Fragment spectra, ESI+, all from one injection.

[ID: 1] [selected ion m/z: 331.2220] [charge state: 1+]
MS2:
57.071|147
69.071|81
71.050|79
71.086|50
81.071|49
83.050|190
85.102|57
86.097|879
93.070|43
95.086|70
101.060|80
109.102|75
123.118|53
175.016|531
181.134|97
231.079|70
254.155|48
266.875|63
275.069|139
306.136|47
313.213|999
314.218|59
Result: Precursor loses H2O to 313.213. Low-mass fragments fit 109.102 C8H13+, 101.060 C5H9O2+, 95.086 C7H11+, 86.097 C5H12N+, 85.102 C6H13+, 71.050 C4H7O+, 69.071 C5H9+, 57.071 C4H9+. Commonly read as 86.097 (leucine or isoleucine immonium), though other structures fit. tR 13.2 min.

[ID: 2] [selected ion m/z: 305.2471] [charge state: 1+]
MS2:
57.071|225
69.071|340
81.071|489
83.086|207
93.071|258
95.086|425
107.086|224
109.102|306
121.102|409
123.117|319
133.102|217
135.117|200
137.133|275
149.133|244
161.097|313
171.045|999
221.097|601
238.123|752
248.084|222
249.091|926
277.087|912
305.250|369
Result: Composition C20H33O2+; not identified further. tR 13.2 min.

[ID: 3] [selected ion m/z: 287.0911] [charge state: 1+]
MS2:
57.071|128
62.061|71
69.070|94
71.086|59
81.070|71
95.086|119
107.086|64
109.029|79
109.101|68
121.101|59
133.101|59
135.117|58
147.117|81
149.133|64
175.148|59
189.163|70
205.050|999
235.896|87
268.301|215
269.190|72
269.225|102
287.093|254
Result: Candidate ion formulas, none certain: C16H15O5+, score 0.79. Top candidate: [M+H]+ of C16H14O5. Assuming C16H15O5+: fragments: 205.050 C11H9O4+, 109.029 C6H5O2+, 69.070 C5H9+, 57.071 C4H9+. tR 13.3 min.

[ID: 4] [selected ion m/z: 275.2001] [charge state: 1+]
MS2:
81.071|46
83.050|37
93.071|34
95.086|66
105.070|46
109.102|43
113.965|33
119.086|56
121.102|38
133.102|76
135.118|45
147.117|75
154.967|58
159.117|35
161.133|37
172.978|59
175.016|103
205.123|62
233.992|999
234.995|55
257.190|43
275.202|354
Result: Composition C18H27O2+; not identified further. Much of the strong signal is not assigned to this ion. tR 13.2 min.

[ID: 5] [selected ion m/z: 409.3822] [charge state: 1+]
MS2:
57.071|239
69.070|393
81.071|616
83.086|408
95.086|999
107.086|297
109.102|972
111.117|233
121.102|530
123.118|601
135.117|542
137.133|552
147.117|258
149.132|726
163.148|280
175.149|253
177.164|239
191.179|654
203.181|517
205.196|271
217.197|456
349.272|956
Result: Low-mass fragments fit 137.133 C10H17+, 135.117 C10H15+, 123.118 C9H15+, 121.102 C9H13+, 109.102 C8H13+, 95.086 C7H11+, 83.086 C6H11+, 81.071 C6H9+. tR 13.2 min.

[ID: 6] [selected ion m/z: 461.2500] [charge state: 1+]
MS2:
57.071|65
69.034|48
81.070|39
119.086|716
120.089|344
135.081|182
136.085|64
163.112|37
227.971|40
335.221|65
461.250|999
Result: Low-mass fragments fit 163.112 C11H15O+, 135.081 C9H11O+, 119.086 C9H11+, 81.070 C6H9+, 69.034 C4H5O+, 57.071 C4H9+. tR 13.2 min.

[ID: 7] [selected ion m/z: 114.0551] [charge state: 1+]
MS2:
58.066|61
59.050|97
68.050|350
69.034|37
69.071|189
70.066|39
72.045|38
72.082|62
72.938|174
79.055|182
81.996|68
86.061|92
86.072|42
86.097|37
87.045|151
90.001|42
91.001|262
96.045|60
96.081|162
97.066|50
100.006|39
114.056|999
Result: C5H8NO2+; most likely C5H7NO2 as [M+H]+. No structure assigned. tR 13.2 min.

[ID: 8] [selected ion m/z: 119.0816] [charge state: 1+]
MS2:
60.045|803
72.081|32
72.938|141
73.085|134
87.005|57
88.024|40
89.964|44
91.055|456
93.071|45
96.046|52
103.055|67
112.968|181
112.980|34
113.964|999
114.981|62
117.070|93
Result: Possibly a dimer of the ion at 60.045. Low-mass fragments fit 60.045 C2H6NO+. tR 13.3 min.

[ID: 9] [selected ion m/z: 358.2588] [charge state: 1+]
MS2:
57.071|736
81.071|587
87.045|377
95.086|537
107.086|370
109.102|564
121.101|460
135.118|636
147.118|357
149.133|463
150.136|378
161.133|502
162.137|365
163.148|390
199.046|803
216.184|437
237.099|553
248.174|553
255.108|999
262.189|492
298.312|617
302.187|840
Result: Peaks explained: 135.118 C10H15+, 57.071 C4H9+. Best ion formula, uncertain: C19H36NO5+. tR 13.2 min.

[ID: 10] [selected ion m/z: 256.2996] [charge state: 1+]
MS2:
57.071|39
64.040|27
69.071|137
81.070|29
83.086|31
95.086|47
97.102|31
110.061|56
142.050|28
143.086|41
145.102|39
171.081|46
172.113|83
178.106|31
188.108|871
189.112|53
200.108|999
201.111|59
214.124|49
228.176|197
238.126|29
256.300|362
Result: No confident match or formula. tR 13.2 min.

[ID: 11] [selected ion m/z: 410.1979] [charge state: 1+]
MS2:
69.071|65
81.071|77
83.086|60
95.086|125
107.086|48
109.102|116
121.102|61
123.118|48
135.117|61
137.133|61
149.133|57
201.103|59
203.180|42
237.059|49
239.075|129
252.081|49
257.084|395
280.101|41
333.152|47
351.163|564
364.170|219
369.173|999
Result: Low-mass fragments fit 137.133 C10H17+, 135.117 C10H15+, 121.102 C9H13+, 109.102 C8H13+, 95.086 C7H11+, 83.086 C6H11+, 81.071 C6H9+, 69.071 C5H9+. tR 13.3 min.

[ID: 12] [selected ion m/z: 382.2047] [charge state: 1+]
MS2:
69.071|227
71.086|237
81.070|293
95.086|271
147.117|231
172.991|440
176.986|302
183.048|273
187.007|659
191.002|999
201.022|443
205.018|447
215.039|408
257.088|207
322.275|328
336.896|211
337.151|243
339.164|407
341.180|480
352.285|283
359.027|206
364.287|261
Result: Low-mass fragments fit 147.117 C11H15+, 95.086 C7H11+, 81.070 C6H9+, 71.086 C5H11+. tR 13.2 min.

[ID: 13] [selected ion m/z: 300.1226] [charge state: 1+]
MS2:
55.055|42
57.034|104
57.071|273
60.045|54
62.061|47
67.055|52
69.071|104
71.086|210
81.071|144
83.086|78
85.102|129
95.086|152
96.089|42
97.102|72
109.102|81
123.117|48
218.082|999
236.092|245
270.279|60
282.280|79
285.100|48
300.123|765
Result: Best ion formula, uncertain: C17H18NO4+. This spectrum alone may not be enough to confirm it. tR 13.2 min.

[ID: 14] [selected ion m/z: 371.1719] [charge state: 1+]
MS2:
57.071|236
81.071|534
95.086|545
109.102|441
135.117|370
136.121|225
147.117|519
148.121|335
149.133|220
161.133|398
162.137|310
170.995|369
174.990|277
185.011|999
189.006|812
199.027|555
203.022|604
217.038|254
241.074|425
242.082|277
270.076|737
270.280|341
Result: Low-mass fragments fit 161.133 C12H17+, 149.133 C11H17+, 147.117 C11H15+, 135.117 C10H15+, 109.102 C8H13+, 95.086 C7H11+, 81.071 C6H9+, 57.071 C4H9+. tR 13.3 min.

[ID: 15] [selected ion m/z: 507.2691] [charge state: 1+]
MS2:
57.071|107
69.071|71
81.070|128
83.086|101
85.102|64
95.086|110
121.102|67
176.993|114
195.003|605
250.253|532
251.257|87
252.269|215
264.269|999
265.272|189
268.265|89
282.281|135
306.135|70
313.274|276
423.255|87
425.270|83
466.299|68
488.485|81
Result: Low-mass fragments fit 121.102 C9H13+, 95.086 C7H11+, 85.102 C6H13+, 83.086 C6H11+, 81.070 C6H9+, 69.071 C5H9+. tR 13.2 min.

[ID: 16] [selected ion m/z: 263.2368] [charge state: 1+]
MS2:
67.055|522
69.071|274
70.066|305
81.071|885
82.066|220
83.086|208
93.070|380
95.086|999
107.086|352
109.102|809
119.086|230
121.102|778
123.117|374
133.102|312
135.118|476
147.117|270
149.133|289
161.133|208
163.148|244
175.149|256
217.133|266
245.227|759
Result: Precursor loses H2O to 245.227. Low-mass fragments fit 135.118 C10H15+, 123.117 C9H15+, 121.102 C9H13+, 109.102 C8H13+, 95.086 C7H11+, 93.070 C7H9+, 81.071 C6H9+, 67.055 C5H7+. tR 13.2 min.

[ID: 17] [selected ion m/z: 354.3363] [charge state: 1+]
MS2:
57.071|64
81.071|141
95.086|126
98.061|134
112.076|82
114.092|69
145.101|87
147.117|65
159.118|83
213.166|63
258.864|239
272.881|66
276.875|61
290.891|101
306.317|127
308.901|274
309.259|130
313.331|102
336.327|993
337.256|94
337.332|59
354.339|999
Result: C22H44NO2+; most likely C22H43NO2 as [M+H]+. No structure assigned. tR 13.2 min.

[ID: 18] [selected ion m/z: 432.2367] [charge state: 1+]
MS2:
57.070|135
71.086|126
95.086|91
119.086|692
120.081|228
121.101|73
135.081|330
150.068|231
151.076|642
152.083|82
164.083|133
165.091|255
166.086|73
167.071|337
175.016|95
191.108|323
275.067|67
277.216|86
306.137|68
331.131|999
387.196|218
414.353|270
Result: Best ion formula, uncertain: C24H34NO6+. This scan alone may not settle the call. tR 13.2 min.

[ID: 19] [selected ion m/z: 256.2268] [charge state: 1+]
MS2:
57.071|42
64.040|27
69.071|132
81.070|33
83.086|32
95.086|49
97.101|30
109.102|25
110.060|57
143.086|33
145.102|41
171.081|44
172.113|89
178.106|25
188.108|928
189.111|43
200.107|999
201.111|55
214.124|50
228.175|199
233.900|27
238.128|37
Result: Low-mass fragments fit 69.071 C5H9+. tR 13.2 min.

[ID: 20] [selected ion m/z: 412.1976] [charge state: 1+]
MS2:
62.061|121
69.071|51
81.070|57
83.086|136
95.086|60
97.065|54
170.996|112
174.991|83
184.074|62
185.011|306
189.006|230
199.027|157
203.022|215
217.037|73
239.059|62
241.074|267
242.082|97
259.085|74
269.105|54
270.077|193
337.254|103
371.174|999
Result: Low-mass fragments fit 97.065 C6H9O+, 95.086 C7H11+, 83.086 C6H11+, 81.070 C6H9+, 69.071 C5H9+, 62.061 C2H8NO+. tR 13.3 min.

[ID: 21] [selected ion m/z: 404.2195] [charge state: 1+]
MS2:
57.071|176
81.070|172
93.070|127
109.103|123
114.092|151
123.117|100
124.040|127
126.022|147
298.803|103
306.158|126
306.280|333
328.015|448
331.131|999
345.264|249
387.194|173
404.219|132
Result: Precursor loses NH3 to 387.194. Low-mass fragments fit 124.040 C6H6NO2+, 123.117 C9H15+, 114.092 C6H12NO+, 93.070 C7H9+, 81.070 C6H9+, 57.071 C4H9+. tR 13.2 min.

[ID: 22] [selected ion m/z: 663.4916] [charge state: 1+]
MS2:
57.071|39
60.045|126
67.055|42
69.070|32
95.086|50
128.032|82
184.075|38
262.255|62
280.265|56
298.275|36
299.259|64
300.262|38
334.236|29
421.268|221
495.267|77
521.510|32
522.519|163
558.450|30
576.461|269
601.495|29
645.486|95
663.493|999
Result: Tentatively CCCCCCCCCCCC(=O)OC(CCCCCCCCCC)CCCCCCCC(=O)NCC(=O)NC(CO)C(=O)O or a related isomer (C36H68N2O7, [M+Na]+). Class: Carboxylic acids and derivatives. Another ion of the same compound would help confirm this. tR 13.2 min.

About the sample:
Source given for the study: cereal vinegar sediment (food)
Acquired on: Q Exactive HF-X
Method: positive mode, HSS T3, Q Exactive HF-X
Extract: 80% methanol
Material: cereal vinegar sediment
Title: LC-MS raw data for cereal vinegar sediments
